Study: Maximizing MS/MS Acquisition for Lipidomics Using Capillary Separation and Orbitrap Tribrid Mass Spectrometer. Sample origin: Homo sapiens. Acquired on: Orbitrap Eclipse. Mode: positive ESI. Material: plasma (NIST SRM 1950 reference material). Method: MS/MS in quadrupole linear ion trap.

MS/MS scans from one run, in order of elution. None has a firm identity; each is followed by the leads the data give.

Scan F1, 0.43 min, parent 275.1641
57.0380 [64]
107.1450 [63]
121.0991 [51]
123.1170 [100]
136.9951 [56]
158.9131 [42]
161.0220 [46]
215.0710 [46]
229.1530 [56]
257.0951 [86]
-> Ion formula probably C17H23O3+. Some main peaks are unassigned, so the spectrum may be mixed.

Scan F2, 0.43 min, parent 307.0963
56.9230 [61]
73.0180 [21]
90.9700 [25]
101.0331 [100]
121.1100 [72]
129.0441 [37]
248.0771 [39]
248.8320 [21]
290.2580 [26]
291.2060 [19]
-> No confident match or formula.

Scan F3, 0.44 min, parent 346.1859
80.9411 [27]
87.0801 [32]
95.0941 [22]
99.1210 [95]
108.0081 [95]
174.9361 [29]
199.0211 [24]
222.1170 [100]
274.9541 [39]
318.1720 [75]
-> No confident match or formula.
